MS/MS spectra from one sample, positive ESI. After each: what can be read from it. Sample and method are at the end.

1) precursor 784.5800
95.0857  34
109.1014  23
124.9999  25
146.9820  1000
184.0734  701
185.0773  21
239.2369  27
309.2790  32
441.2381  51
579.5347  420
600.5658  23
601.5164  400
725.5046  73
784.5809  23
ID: Fragments: 601.5164 C37H70NaO4+, 441.2381 C21H39NaO6P+, 146.9820 C2H5NaO4P+. Ion formula probably C42H84NNaO8P+. Retention time: 59.9 min.

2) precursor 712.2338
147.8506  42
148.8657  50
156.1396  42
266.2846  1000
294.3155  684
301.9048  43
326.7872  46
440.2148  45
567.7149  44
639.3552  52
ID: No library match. Ranked ion formulas (unconfirmed): C21H46NO25+ 0.12. Retention time: 60.0 min.

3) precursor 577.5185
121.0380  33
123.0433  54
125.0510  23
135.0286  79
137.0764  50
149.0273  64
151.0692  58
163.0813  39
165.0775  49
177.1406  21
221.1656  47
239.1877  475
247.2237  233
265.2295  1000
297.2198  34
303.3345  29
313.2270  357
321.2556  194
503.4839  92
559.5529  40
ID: Composition C37H69O4+; not identified further. This scan alone may not settle the call. Retention time: 60.0 min.

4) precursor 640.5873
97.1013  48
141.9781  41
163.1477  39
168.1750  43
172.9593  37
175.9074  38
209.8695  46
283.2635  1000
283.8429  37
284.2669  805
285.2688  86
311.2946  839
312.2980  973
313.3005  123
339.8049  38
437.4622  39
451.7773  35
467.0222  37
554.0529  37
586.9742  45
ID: Peaks explained: 311.2946 C20H39O2+, 283.2635 C18H35O2+. Ion formula probably C39H78NO5+. Retention time: 60.1 min.

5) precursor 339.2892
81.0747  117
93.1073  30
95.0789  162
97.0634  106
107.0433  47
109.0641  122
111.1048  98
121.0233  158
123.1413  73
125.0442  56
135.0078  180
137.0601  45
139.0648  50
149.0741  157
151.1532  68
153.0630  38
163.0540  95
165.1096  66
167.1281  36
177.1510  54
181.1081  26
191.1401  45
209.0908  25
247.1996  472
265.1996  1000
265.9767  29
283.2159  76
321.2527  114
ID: Composition C21H39O3+; not identified further. This scan alone may not settle the call. Much of the strong signal is not assigned to this ion. Retention time: 60.1 min.

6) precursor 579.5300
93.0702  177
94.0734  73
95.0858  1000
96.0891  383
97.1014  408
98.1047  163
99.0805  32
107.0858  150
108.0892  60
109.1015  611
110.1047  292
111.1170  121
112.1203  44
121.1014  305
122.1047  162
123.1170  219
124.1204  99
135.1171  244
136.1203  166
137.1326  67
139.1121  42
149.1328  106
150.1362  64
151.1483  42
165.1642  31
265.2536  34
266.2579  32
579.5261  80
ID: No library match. No formula scored well. Low-mass fragments fit 135.1171 C10H15+, 123.1170 C9H15+, 121.1014 C9H13+, 109.1015 C8H13+, 107.0858 C8H11+, 97.1014 C7H13+, 95.0858 C7H11+, 93.0702 C7H9+. Retention time: 60.2 min.

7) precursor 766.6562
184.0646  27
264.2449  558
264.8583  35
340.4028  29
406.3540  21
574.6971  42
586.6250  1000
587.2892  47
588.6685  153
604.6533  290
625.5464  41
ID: Composition C46H88NO7+; not identified further. This scan alone may not settle the call. Retention time: 60.4 min.

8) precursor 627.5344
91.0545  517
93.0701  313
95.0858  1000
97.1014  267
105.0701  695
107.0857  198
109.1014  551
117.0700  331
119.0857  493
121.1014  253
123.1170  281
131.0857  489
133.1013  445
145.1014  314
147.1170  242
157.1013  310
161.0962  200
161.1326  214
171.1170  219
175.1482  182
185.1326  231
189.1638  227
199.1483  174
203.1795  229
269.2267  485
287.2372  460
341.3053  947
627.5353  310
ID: Fragment formulas: 341.3053 C21H41O3+, 105.0701 C8H9+, 95.0858 C7H11+. Ion formula probably C41H71O4+. Retention time: 60.6 min.

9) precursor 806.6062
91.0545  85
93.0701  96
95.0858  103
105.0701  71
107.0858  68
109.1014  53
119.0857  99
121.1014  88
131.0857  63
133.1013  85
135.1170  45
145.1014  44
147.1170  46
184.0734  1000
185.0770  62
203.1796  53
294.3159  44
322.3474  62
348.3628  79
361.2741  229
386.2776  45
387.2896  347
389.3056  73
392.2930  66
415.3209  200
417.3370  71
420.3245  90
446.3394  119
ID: Fragments: 415.3209 C27H43O3+, 387.2896 C25H39O3+, 361.2741 C23H37O3+, 184.0734 C5H15NO4P+. Ion formula probably C47H85NO7P+. Retention time: 60.7 min.

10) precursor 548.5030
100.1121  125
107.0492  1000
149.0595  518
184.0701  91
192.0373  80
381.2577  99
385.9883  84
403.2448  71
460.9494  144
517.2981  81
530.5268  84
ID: Likely Irganox 1076, CCCCCCCCCCCCCCCCCCOC(=O)CCc1cc(C(C)(C)C)c(O)c(C(C)(C)C)c1 or a close isomer (C35H62O3, [M+NH4]+). Class: Fatty Acyls. This scan alone may not settle the call. Retention time: 61.0 min.
Chance of each structure for C35H62O3 [M+NH4]+: 0.78 Irganox 1076, CCCCCCCCCCCCCCCCCCOC(=O)CCc1cc(C(C)(C)C)c(O)c(C(C)(C)C)c1; 0.22 other

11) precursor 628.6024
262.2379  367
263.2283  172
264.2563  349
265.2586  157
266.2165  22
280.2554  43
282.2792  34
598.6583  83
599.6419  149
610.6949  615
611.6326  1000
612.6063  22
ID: Composition C42H78NO2+; not identified further. This scan alone may not settle the call. Much of the strong signal is not assigned to this ion. Retention time: 61.1 min.

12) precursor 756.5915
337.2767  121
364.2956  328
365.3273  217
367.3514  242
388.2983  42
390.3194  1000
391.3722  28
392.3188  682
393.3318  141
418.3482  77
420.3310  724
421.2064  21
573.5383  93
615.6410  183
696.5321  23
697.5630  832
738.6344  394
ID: Ion formula probably C43H83NO7P+. This scan alone may not settle the call. Retention time: 61.2 min.

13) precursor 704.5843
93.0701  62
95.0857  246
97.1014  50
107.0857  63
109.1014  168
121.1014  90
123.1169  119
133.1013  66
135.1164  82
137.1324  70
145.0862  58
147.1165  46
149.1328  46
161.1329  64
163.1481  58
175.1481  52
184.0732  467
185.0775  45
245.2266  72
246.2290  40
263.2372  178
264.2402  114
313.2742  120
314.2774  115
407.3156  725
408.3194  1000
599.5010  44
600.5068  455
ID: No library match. No formula scored well. Low-mass fragments fit 161.1329 C12H17+, 137.1324 C10H17+, 135.1164 C10H15+, 133.1013 C10H13+, 123.1169 C9H15+, 121.1014 C9H13+, 109.1014 C8H13+, 95.0857 C7H11+. Retention time: 61.2 min.

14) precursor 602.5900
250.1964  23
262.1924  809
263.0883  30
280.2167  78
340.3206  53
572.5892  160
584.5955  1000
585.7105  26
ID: Composition C40H76NO2+; not identified further. This scan alone may not settle the call. Much of the strong signal is not assigned to this ion. Retention time: 61.2 min.

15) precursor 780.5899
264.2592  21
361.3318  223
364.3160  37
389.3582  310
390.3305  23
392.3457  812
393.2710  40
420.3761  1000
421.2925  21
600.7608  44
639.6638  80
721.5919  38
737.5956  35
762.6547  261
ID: Ion formula probably C45H83NO7P+. Class: Glycerophospholipids. Retention time: 61.5 min.

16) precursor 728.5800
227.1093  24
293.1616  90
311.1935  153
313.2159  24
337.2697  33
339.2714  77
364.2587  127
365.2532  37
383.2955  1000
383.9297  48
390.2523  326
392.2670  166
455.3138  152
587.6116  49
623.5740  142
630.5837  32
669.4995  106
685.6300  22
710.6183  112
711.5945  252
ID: Composition C45H78NO6+; not identified further. This scan alone may not settle the call. Retention time: 61.8 min.

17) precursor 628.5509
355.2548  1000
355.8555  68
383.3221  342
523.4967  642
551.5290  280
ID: Ion formula probably C37H74NO6+. Retention time: 61.9 min.

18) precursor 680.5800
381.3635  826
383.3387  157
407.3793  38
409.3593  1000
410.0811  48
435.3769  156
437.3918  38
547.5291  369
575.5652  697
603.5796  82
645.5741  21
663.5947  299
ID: Composition C41H78NO6+; not identified further. This scan alone may not settle the call. Retention time: 62.3 min.

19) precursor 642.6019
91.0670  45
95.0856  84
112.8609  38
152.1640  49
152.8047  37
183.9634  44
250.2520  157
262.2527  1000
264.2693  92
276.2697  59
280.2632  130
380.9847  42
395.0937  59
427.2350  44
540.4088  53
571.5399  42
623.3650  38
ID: Ion formula probably C39H80NO5+. This scan alone may not settle the call. Retention time: 62.5 min.

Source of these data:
Organism or sample type: Mus musculus
Acquired on: LTQ Orbitrap Velos
Run details: material: lung; method: lipidomics LC-MS/MS positive mode, LTQ Orbitrap Velos; time: 2 days
Project: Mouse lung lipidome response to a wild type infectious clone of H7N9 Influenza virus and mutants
Tags: omics, lipidomics, H7N9
Accession: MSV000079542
